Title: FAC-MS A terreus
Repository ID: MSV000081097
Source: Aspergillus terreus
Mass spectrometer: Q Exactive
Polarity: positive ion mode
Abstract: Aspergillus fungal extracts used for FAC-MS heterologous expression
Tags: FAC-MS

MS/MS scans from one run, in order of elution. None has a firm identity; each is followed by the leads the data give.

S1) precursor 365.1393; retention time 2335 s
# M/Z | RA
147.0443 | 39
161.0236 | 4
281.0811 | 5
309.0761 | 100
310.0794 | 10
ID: No formula scored well. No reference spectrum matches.

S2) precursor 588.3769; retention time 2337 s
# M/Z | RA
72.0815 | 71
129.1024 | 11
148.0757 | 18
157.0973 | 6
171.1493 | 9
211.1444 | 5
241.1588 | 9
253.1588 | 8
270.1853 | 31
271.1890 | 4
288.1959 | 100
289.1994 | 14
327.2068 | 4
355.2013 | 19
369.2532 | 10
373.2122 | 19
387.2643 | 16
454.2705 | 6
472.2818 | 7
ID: Small ions: 171.1493 C9H19N2O+, 157.0973 C7H13N2O2+, 148.0757 C9H10NO+, 129.1024 C6H13N2O+. No formula scored well. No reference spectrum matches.

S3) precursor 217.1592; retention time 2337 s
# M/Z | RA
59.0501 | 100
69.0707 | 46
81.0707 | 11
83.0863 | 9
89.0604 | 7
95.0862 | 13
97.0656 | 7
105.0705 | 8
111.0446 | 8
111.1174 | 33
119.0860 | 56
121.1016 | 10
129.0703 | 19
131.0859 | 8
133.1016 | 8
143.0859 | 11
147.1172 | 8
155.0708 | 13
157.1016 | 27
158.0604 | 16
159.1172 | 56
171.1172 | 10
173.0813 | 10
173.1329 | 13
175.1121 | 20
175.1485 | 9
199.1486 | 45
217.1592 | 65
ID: Small ions: 159.1172 C12H15+, 157.1016 C12H13+, 129.0703 C10H9+, 119.0860 C9H11+, 111.1174 C8H15+. No formula scored well. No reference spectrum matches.

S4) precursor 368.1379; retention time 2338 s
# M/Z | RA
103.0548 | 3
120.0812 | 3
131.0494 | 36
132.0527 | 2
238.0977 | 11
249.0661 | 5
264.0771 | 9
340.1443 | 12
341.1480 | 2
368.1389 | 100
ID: Small ions: 120.0812 C8H10N+, 103.0548 C8H7+. No formula scored well. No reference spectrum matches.

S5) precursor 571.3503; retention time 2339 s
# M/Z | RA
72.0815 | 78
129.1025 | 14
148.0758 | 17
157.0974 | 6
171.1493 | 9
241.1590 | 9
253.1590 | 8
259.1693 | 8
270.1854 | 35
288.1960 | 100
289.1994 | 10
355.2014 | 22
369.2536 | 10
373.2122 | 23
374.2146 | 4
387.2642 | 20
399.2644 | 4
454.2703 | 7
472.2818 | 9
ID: Small ions: 171.1493 C9H19N2O+, 157.0974 C7H13N2O2+, 148.0758 C9H10NO+, 129.1025 C6H13N2O+. No formula scored well. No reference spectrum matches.

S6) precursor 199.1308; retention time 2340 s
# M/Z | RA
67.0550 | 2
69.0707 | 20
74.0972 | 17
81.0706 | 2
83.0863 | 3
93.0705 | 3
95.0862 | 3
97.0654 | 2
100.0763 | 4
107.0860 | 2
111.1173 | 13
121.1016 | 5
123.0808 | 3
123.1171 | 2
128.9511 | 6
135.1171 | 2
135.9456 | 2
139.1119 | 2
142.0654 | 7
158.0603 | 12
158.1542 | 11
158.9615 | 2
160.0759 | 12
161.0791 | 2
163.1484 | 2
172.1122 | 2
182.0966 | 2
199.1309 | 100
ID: Small ions: 123.0808 C8H11O+. No formula scored well. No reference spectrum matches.

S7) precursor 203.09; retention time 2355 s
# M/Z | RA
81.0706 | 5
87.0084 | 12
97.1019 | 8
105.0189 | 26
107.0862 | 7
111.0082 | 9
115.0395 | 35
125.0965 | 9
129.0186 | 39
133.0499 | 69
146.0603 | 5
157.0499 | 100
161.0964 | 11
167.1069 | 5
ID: Small ions: 157.0499 C7H9O4+, 133.0499 C5H9O4+, 129.0186 C5H5O4+, 125.0965 C8H13O+, 115.0395 C5H7O3+. No formula scored well. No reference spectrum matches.

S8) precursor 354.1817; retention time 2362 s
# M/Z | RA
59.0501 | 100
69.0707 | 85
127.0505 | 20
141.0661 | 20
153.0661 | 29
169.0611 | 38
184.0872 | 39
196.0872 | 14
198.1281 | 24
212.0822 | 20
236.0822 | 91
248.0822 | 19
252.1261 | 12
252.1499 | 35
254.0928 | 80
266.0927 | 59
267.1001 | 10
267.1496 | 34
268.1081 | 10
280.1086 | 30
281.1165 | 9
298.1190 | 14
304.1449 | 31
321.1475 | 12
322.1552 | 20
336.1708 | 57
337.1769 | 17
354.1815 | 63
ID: Small ions: 169.0611 C7H9N2O3+, 153.0661 C7H9N2O2+, 141.0661 C6H9N2O2+, 127.0505 C5H7N2O2+. No formula scored well. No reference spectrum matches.

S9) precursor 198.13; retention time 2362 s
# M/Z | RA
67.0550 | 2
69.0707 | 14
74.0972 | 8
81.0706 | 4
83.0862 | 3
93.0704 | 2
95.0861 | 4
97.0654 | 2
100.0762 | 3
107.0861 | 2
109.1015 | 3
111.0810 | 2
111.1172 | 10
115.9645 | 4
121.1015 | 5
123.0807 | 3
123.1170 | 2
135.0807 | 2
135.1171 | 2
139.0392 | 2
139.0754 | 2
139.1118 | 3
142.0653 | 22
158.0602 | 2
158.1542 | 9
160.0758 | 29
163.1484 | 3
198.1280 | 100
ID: Small ions: 121.1015 C9H13+, 111.1172 C8H15+, 109.1015 C8H13+, 107.0861 C8H11+, 95.0861 C7H11+. No formula scored well. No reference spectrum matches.

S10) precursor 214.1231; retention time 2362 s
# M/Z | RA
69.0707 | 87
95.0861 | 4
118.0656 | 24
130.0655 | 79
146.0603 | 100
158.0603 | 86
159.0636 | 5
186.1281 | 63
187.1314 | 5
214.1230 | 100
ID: Small ions: 130.0655 C9H8N+, 118.0656 C8H8N+. No formula scored well. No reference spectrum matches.

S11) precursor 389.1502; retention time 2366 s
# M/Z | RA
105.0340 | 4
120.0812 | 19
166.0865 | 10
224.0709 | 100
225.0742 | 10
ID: Small ions: 166.0865 C9H12NO2+, 120.0812 C8H10N+. No formula scored well. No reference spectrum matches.

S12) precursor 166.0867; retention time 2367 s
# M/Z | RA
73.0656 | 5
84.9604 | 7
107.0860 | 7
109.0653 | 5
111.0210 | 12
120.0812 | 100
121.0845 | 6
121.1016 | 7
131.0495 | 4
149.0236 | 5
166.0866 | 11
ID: Small ions: 120.0812 C8H10N+, 109.0653 C7H9O+, 107.0860 C8H11+. No formula scored well. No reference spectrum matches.

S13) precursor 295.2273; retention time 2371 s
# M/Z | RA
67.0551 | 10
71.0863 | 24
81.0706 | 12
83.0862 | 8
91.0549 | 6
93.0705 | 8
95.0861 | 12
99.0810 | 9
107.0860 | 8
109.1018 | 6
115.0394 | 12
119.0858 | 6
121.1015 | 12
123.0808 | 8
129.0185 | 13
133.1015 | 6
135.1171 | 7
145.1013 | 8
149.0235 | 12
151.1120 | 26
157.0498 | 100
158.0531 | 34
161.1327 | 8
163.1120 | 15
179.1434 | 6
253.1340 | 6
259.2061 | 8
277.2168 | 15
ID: Small ions: 163.1120 C11H15O+, 151.1120 C10H15O+, 121.1015 C9H13+, 115.0394 C5H7O3+, 95.0861 C7H11+. No formula scored well. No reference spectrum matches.

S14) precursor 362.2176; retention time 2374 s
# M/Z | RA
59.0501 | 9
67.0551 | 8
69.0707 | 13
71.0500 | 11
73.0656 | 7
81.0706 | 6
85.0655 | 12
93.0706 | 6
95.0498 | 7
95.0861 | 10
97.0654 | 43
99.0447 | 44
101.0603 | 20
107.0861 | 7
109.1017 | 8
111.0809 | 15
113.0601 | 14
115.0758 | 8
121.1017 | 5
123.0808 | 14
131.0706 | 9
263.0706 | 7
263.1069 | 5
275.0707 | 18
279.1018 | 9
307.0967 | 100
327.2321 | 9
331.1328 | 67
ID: Small ions: 113.0601 C6H9O2+, 111.0809 C7H11O+, 101.0603 C5H9O2+, 99.0447 C5H7O2+, 97.0654 C6H9O+. No formula scored well. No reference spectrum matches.

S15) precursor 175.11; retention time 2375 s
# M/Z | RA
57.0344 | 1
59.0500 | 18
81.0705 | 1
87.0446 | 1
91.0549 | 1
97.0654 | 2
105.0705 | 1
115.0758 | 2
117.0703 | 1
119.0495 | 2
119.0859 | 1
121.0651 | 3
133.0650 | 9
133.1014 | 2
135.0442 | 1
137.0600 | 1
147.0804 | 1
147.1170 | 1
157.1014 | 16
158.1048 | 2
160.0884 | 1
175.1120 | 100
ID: Small ions: 157.1014 C12H13+, 133.1014 C10H13+, 119.0859 C9H11+, 115.0758 C6H11O2+, 97.0654 C6H9O+. No formula scored well. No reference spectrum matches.
